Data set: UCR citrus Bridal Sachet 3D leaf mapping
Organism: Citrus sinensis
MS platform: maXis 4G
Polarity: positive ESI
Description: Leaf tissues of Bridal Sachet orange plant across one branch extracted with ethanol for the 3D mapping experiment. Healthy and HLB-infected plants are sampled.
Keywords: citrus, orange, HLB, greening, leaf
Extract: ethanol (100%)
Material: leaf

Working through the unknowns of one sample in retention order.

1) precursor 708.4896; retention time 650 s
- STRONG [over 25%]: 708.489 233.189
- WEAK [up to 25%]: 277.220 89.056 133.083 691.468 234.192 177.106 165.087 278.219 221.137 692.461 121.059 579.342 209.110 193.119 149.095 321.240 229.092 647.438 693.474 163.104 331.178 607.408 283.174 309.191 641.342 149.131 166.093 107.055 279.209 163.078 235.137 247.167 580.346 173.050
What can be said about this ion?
Composition C36H70NO12+; not identified further. A better scan would help confirm this.

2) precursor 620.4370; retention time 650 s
- STRONG [over 25%]: 620.437 [C32H62NO10+ precursor]
- WEAK [up to 25%]: 603.413 [C32H59O10+ (NH3 lost)] 277.214 [C18H29O2+] 89.056 233.190 133.084 604.419 147.079 [C10H11O+] 121.063 177.111 [C8H17O4+] 234.189 605.415 167.105 [C10H15O2+] 117.065 221.136 [C10H21O5+] 90.058 491.278 265.162 [C12H25O6+] 255.158 [C14H23O4+] 165.093 211.132 [C12H19O3+] 278.212 [C17H28NO2+] 121.099 [C9H13+] 107.066 193.107 [C8H17O5+] 148.079 217.169 231.175 [C16H23O+] 287.143 [C21H19O+] 553.295 150.069 617.915 309.195 279.154 210.120 491.228
Identity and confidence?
[M+NH4]+ of C32H58O10; best candidate, uncertain: Igepal CA, CC(C)(C)CC(C)(C)c1ccc(OCCOCCOCCOCCOCCOCCOCCOCCOCCO)cc1. Estimated probability 0.56.
Possible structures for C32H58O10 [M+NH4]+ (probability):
0.56 Igepal CA, CC(C)(C)CC(C)(C)c1ccc(OCCOCCOCCOCCOCCOCCOCCOCCOCCO)cc1
0.13 CCCCCCCCc1ccc(OCCOCCOCCOCCOCCOCCOCCOCCOCCO)cc1
0.31 other

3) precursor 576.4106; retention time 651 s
- STRONG [over 25%]: 576.410 [C30H58NO9+ precursor] 559.383 [C30H55O9+ (NH3 lost)]
- WEAK [up to 25%]: 277.218 [C18H29O2+ from *CCOCCOc1ccc(C(C)(C)CC(C)(C)C)cc1] 133.084 89.055 560.386 233.191 447.261 [C22H39O9+ from *c1ccc(OCCOCCOCCOCCOCCOCCOCCOCCO)cc1] 121.061 165.088 177.110 147.076 149.092 234.190 561.399 278.214 209.117 [C12H17O3+] 134.086 259.215 265.164 253.147 560.440 119.047 532.386 135.102 448.268 321.241 122.064 283.180 131.070 260.219 365.279 150.066 235.127
What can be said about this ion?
[M+NH4]+ of C30H54O9, probably Anapoe-X-114, CC(C)(C)CC(C)(C)c1ccc(OCCOCCOCCOCCOCCOCCOCCOCCO)cc1. Class: Benzene and substituted derivatives. Estimated probability 0.74.
Possible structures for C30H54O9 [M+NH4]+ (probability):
0.74 Anapoe-X-114, CC(C)(C)CC(C)(C)c1ccc(OCCOCCOCCOCCOCCOCCOCCOCCO)cc1
0.04 CCCCCCCCc1ccc(OCCOCCOCCOCCOCCOCCOCCOCCO)cc1
0.22 other

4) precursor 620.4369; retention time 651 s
- STRONG [over 25%]: 620.436 [C32H62NO10+ precursor]
- WEAK [up to 25%]: 603.408 [C32H59O10+ (NH3 lost)] 277.215 [C18H29O2+] 133.083 233.189 89.055 604.416 177.108 234.195 165.091 [C10H13O2+] 147.080 [C10H11O+] 278.223 134.087 87.039 121.061 321.243 [C20H33O3+] 491.289 221.129 119.045 603.326 159.115 [C12H15+] 191.106 [C12H15O2+] 604.367 131.068 149.096 [C10H13O+] 163.110 [C11H15O+] 221.175 [C11H25O4+] 217.176 150.072 299.183 [C16H27O5+] 211.128 259.207 [C18H27O+] 142.093 572.765 135.107 175.096 [C8H15O4+]
Identity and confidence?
[M+NH4]+ of C32H58O10; best candidate, uncertain: Igepal CA, CC(C)(C)CC(C)(C)c1ccc(OCCOCCOCCOCCOCCOCCOCCOCCOCCO)cc1. Class: Benzene and substituted derivatives. Estimated probability 0.57.
Possible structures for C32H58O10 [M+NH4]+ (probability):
0.57 Igepal CA, CC(C)(C)CC(C)(C)c1ccc(OCCOCCOCCOCCOCCOCCOCCOCCOCCO)cc1
0.13 CCCCCCCCc1ccc(OCCOCCOCCOCCOCCOCCOCCOCCOCCO)cc1
0.30 other

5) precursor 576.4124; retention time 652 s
- STRONG [over 25%]: 576.412 [C30H58NO9+ precursor] 559.387 [C30H55O9+ (NH3 lost)]
- WEAK [up to 25%]: 277.218 [C18H29O2+ from *CCOCCOc1ccc(C(C)(C)CC(C)(C)C)cc1] 133.082 89.055 560.386 233.192 447.260 [C22H39O9+ from *c1ccc(OCCOCCOCCOCCOCCOCCOCCOCCO)cc1] 278.220 177.109 561.393 121.063 147.076 165.086 221.141 234.197 321.243 544.323 191.112 210.121 275.232 260.209 265.163 347.274 195.123 259.207 448.254 90.060 255.160 113.129 211.130 303.239
What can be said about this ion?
[M+NH4]+ of C30H54O9, probably Anapoe-X-114, CC(C)(C)CC(C)(C)c1ccc(OCCOCCOCCOCCOCCOCCOCCOCCO)cc1. Class: Benzene and substituted derivatives. A better scan would help confirm this. Estimated probability 0.70.
Possible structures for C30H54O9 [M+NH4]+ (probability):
0.70 Anapoe-X-114, CC(C)(C)CC(C)(C)c1ccc(OCCOCCOCCOCCOCCOCCOCCOCCO)cc1
0.03 CCCCCCCCc1ccc(OCCOCCOCCOCCOCCOCCOCCOCCO)cc1
0.27 other

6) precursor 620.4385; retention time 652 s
- STRONG [over 25%]: 620.438 [C32H62NO10+ precursor]
- WEAK [up to 25%]: 603.411 [C32H59O10+ (NH3 lost)] 277.215 [C18H29O2+] 133.083 233.189 89.057 165.089 604.411 177.110 121.061 278.221 209.115 [C12H17O3+] 605.424 107.064 147.079 [C10H11O+] 234.193 87.042 131.067 134.088 233.159 191.106 [C12H15O2+] 90.057 93.067 321.244 235.130 [C14H19O3+] 491.289 229.142 [C12H21O4+] 354.226 178.119 303.222 135.094 221.139 [C10H21O5+] 122.060 135.108 617.347 173.129
Identity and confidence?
Likely formula C32H58O10 ([M+NH4]+, ion C32H62NO10+). A better scan would help confirm this. Estimated probability 0.81.
Possible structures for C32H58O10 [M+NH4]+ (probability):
0.39 CCCCCCCCc1ccc(OCCOCCOCCOCCOCCOCCOCCOCCOCCO)cc1
0.08 CC(C)CCCCCc1ccc(OCCOCCOCCOCCOCCOCCOCCOCCOCCO)cc1
0.53 other

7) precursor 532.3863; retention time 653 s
- STRONG [over 25%]: 532.386 [C28H54NO8+ precursor] 515.360 [C28H51O8+ (NH3 lost)]
- WEAK [up to 25%]: 403.234 [C20H35O8+ from *c1ccc(OCCOCCOCCOCCOCCOCCOCCO)cc1] 516.363 277.218 [C18H29O2+ from *CCOCCOc1ccc(C(C)(C)CC(C)(C)C)cc1] 233.189 133.084 89.055 165.092 [C10H13O2+] 177.110 121.063 147.079 [C10H11O+] 404.238 209.114 321.239 278.214 221.138 259.205 234.194 493.317 134.089 227.126 87.041 530.312 515.292 265.166
Which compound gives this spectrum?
[M+NH4]+ of C28H50O8, probably CC(C)(C)CC(C)(C)c1ccc(OCCOCCOCCOCCOCCOCCOCCO)cc1. Estimated probability 0.75.
Possible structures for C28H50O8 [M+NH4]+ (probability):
0.75 CC(C)(C)CC(C)(C)c1ccc(OCCOCCOCCOCCOCCOCCOCCO)cc1
0.04 CCCCCC(C)(C)c1ccc(OCCOCCOCCOCCOCCOCCOCCO)cc1
0.21 other

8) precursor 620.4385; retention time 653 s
- STRONG [over 25%]: 620.440 [C32H62NO10+ precursor]
- WEAK [up to 25%]: 277.215 [C18H29O2+] 603.409 [C32H59O10+ (NH3 lost)] 133.085 233.189 89.056 165.090 [C10H13O2+] 177.112 [C8H17O4+] 604.410 121.062 147.077 278.224 321.248 175.095 [C8H15O4+] 209.113 234.190 283.174 [C12H27O7+] 163.114 491.283 [C24H43O10+] 618.418 231.178 135.114 149.096 [C10H13O+] 178.116 365.276 159.115 [C12H15+] 134.093 148.085 150.064 88.969 87.039 259.206 [C18H27O+] 359.192 [C14H31O10+] 167.103 117.089 [C6H13O2+] 492.285
Which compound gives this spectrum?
[M+NH4]+ of C32H58O10; best candidate, uncertain: Igepal CA, CC(C)(C)CC(C)(C)c1ccc(OCCOCCOCCOCCOCCOCCOCCOCCOCCO)cc1. Class: Benzene and substituted derivatives. Estimated probability 0.57.
Possible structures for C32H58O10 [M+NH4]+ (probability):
0.57 Igepal CA, CC(C)(C)CC(C)(C)c1ccc(OCCOCCOCCOCCOCCOCCOCCOCCOCCO)cc1
0.13 CCCCCCCCc1ccc(OCCOCCOCCOCCOCCOCCOCCOCCOCCO)cc1
0.30 other

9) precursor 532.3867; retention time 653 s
- STRONG [over 25%]: 532.385 [C28H54NO8+ precursor] 515.359 [C28H51O8+ (NH3 lost)]
- WEAK [up to 25%]: 516.365 403.235 [C20H35O8+ from *c1ccc(OCCOCCOCCOCCOCCOCCOCCO)cc1] 277.214 [C18H29O2+ from *CCOCCOc1ccc(C(C)(C)CC(C)(C)C)cc1] 233.189 133.083 89.056 165.089 [C10H13O2+] 177.109 321.245 147.078 278.221 404.237 234.189 221.139 322.241 265.167 517.371 121.062 209.118 149.089 279.154
What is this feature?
[M+NH4]+ of C28H50O8, probably CC(C)(C)CC(C)(C)c1ccc(OCCOCCOCCOCCOCCOCCOCCO)cc1. Class: Benzene and substituted derivatives. Estimated probability 0.76.
Possible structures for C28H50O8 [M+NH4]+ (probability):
0.76 CC(C)(C)CC(C)(C)c1ccc(OCCOCCOCCOCCOCCOCCOCCO)cc1
0.04 CCCCCC(C)(C)c1ccc(OCCOCCOCCOCCOCCOCCOCCO)cc1
0.20 other

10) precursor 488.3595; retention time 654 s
- STRONG [over 25%]: 488.358 [C26H50NO7+ precursor] 471.334 [C26H47O7+ (NH3 lost)]
- WEAK [up to 25%]: 359.207 [C18H31O7+ from *c1ccc(OCCOCCOCCOCCOCCOCCO)cc1] 233.190 472.336 133.083 121.061 277.216 165.092 89.057 473.346 166.097 122.066 177.109 486.284 321.265 135.078 87.045 [C4H7O2+] 134.091 165.070 [C13H9+] 485.755 447.353 486.333 209.111 486.832 194.092 215.083 403.245 260.209 111.037 259.121 149.095 242.851 271.154 355.869 113.131
What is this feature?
[M+NH4]+ of C26H46O7, probably CC(C)(C)CC(C)(C)c1ccc(OCCOCCOCCOCCOCCOCCO)cc1. Class: Benzene and substituted derivatives. A better scan would help confirm this. Estimated probability 0.73.
Possible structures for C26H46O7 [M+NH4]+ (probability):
0.73 CC(C)(C)CC(C)(C)c1ccc(OCCOCCOCCOCCOCCOCCO)cc1
0.27 other

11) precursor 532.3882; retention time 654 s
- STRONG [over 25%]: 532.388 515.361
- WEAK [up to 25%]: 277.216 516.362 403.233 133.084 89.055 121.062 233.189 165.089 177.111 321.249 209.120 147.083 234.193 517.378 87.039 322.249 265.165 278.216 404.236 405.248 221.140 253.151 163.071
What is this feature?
Composition C28H54NO8+; not identified further.

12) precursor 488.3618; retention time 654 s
- STRONG [over 25%]: 488.361 471.333 [C26H47O7+ (NH3 lost)] 133.084 121.061
- WEAK [up to 25%]: 233.191 277.218 359.209 89.056 472.339 165.092 [C10H13O2+] 360.211 177.112 90.060 271.157 259.208 234.191 471.256 315.181 [C16H27O6+] 222.139 257.271 122.062 166.092 135.080 [C9H11O+] 486.356 278.200 305.173 473.329 144.074 91.048 159.094 227.137 145.902 145.050 147.056 253.137 365.204
What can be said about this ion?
[M+NH4]+ of C26H46O7, probably CC(C)(C)CC(C)(C)c1ccc(OCCOCCOCCOCCOCCOCCO)cc1. Class: Benzene and substituted derivatives. A better scan would help confirm this. Estimated probability 0.72.
Possible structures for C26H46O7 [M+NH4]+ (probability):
0.72 CC(C)(C)CC(C)(C)c1ccc(OCCOCCOCCOCCOCCOCCO)cc1
0.28 other

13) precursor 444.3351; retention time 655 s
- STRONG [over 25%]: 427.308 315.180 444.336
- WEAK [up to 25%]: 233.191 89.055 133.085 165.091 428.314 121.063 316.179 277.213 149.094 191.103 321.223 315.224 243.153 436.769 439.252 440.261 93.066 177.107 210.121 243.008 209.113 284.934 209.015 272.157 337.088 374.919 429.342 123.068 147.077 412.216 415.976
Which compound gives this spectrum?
Composition C24H46NO6+; not identified further. A better scan would help confirm this.

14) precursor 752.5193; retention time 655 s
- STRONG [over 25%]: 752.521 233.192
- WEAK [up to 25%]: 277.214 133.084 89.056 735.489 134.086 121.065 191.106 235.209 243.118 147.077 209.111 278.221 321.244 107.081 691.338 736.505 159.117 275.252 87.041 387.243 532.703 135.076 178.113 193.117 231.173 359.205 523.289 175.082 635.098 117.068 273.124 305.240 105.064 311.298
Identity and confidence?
Composition C38H74NO13+; not identified further. A better scan would help confirm this.

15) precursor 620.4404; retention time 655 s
- STRONG [over 25%]: 620.440 [C32H62NO10+ precursor]
- WEAK [up to 25%]: 233.191 603.413 [C32H59O10+ (NH3 lost)] 133.084 277.217 [C18H29O2+] 89.057 177.112 [C8H17O4+] 165.092 [C10H13O2+] 604.415 121.063 [C8H9O+] 234.193 278.221 149.092 491.288 [C24H43O10+] 147.081 [C10H11O+] 259.206 [C18H27O+] 217.171 605.423 209.119 265.167 211.135 163.105 254.149 119.047 253.136 275.243 319.229 149.129 191.105 [C12H15O2+] 260.211 91.050 178.130 493.335 [C25H49O9+] 93.067 365.226 322.251 [C23H32N+]
What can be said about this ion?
[M+NH4]+ of C32H58O10; best candidate, uncertain: Igepal CA, CC(C)(C)CC(C)(C)c1ccc(OCCOCCOCCOCCOCCOCCOCCOCCOCCO)cc1. Class: Benzene and substituted derivatives. Estimated probability 0.57.
Possible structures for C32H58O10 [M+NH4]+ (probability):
0.57 Igepal CA, CC(C)(C)CC(C)(C)c1ccc(OCCOCCOCCOCCOCCOCCOCCOCCOCCO)cc1
0.13 CCCCCCCCc1ccc(OCCOCCOCCOCCOCCOCCOCCOCCOCCO)cc1
0.30 other
